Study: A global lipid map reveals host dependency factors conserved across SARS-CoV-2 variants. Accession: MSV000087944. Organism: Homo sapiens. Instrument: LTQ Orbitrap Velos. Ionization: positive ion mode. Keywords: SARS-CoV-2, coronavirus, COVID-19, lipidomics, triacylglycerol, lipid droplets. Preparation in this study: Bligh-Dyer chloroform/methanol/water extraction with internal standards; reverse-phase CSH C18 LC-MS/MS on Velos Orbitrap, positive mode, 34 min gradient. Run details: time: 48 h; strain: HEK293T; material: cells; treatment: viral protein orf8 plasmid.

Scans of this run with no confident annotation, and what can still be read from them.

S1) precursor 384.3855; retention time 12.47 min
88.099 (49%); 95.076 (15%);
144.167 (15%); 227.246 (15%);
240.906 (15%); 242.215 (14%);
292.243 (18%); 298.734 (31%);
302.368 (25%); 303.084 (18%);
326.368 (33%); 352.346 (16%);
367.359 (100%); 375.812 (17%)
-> Ion formula C24H50NO2+; adduct and structure open. Much of the strong signal is not assigned to this ion.

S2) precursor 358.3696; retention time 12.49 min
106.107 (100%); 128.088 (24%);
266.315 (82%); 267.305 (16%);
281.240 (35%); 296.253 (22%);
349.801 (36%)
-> Ion formula C22H48NO2+; adduct and structure open. Much of the strong signal is not assigned to this ion.

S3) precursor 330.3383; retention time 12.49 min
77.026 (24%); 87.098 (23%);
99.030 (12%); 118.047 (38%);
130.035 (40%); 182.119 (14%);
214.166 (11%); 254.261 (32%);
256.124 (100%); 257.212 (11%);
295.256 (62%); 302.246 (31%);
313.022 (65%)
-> Ion formula probably C20H44NO2+. Much of the strong signal is not assigned to this ion.

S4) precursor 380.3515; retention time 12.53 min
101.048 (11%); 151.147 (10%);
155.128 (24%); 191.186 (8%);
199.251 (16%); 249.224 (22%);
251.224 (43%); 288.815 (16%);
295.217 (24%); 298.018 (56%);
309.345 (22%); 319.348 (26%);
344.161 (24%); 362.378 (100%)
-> Ion formula C22H47NNaO2+; adduct and structure open. This ion alone may not settle the call. Much of the strong signal is not assigned to this ion.

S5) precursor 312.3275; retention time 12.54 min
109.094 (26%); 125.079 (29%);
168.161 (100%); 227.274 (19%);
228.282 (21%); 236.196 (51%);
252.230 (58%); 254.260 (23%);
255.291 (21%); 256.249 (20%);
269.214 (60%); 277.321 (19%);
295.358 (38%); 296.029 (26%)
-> Ion formula probably C20H42NO+. This scan alone may not settle the call. Much of the strong signal is not assigned to this ion.

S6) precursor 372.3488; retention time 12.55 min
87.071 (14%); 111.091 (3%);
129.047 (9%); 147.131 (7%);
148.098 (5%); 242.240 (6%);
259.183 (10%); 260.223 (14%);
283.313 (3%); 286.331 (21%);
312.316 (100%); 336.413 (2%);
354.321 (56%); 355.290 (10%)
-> Ion formula C22H46NO3+; adduct and structure open. This scan alone may not settle the call. Much of the strong signal is not assigned to this ion.

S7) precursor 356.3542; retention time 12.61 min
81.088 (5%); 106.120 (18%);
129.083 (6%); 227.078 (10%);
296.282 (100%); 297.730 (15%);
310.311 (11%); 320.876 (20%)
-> Ion formula probably C22H46NO2+. Much of the strong signal is not assigned to this ion.

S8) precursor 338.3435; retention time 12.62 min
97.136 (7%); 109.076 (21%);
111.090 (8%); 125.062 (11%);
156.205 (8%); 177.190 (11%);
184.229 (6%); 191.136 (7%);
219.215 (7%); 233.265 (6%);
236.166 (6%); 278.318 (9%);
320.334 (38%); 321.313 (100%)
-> Ion formula probably C22H44NO+.
